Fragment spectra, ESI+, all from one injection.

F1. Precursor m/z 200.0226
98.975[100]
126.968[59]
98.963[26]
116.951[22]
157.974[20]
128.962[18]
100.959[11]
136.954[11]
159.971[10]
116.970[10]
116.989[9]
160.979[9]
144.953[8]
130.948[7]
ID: Likely inorganic or metal-containing ion. (p = 0.80). Retention time: 797 s.

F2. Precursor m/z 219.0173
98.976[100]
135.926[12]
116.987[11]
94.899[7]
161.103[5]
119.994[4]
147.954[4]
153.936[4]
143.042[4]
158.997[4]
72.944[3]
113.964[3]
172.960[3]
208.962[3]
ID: Likely inorganic or metal-containing ion. (p = 0.80). Retention time: 830 s.

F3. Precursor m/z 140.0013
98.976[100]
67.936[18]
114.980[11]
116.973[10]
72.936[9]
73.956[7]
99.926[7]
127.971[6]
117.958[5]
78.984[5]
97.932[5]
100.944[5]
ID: Likely inorganic or metal-containing ion. (p = 0.65). Retention time: 835 s.

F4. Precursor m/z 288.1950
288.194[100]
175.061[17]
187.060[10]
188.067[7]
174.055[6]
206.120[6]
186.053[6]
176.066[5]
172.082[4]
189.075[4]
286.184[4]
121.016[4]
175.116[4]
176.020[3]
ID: The ion is C18H26NO2+. Retention time: 778 s.

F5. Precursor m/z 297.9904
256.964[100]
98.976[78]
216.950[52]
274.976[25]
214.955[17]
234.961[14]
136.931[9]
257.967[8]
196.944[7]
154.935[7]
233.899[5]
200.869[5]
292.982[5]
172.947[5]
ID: Likely inorganic or metal-containing ion. (p = 0.80). Retention time: 823 s.

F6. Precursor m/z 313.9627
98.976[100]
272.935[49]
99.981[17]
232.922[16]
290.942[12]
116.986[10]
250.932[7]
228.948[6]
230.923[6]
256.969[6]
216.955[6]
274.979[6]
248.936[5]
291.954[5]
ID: Likely inorganic or metal-containing ion. (p = 0.80). Retention time: 831 s.

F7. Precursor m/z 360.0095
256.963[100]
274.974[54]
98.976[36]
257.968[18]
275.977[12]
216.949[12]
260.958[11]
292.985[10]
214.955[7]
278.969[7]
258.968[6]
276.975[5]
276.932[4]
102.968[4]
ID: Likely inorganic or metal-containing ion. (p = 0.80). Retention time: 822 s.

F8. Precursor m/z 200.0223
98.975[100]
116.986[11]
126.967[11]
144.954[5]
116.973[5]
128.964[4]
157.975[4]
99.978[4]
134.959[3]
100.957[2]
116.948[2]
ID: Likely inorganic or metal-containing ion. (p = 0.80). Retention time: 833 s.

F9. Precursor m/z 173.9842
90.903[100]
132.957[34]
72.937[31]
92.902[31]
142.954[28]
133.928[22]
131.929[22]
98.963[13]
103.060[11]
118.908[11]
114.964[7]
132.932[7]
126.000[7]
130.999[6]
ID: Likely inorganic or metal-containing ion. A better scan would help confirm this. (p = 0.78). Retention time: 840 s.

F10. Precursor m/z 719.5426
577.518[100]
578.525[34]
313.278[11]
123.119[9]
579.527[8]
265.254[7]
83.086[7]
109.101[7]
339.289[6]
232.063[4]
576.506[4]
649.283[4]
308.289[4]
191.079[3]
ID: Losses from the precursor: C2H8NO4P to 578.525. Fragments with one fitting formula: 109.101 C8H13+, 83.086 C6H11+. Retention time: 788 s.

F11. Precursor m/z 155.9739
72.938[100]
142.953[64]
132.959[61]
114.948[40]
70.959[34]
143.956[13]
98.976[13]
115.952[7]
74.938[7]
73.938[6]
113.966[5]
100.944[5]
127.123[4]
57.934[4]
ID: Likely inorganic or metal-containing ion. (p = 0.80). Retention time: 827 s.

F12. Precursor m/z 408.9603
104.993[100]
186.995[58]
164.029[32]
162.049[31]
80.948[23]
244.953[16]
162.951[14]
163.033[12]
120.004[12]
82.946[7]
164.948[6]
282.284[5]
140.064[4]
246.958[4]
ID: Likely salt cluster ion: C8H12O8ClNa6+. (p = 0.94). Retention time: 770 s.

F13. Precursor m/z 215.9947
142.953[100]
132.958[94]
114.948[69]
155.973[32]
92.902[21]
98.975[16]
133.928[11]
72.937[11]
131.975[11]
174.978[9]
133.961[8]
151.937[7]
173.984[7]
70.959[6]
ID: Likely inorganic or metal-containing ion. (p = 0.80). Retention time: 835 s.

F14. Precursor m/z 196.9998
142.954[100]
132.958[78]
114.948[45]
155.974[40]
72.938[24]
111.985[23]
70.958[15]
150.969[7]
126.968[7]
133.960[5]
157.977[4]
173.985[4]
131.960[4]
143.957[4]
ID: Likely inorganic or metal-containing ion. (p = 0.80). Retention time: 860 s.

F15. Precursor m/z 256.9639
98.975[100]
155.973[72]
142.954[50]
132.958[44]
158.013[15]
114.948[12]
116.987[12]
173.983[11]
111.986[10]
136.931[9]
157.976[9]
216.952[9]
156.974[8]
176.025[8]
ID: Likely inorganic or metal-containing ion. (p = 0.80). Retention time: 818 s.

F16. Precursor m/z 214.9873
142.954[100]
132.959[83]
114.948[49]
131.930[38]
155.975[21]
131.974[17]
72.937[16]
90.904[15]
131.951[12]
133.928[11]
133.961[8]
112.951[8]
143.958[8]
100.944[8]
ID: Likely inorganic or metal-containing ion. (p = 0.80). Retention time: 839 s.

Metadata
Source: Pseudomonas aeruginosa
Mass spectrometer: impact
Study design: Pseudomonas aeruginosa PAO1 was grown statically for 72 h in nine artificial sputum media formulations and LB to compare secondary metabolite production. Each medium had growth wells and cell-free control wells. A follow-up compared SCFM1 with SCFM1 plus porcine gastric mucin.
Sample metadata: medium: LB; strain: PAO1; time: 72 h; setting: static 24-well plate, 37 C
Title: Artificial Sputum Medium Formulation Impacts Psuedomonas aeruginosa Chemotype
Tags: artificial sputum medium, ASM, Biofilm
MassIVE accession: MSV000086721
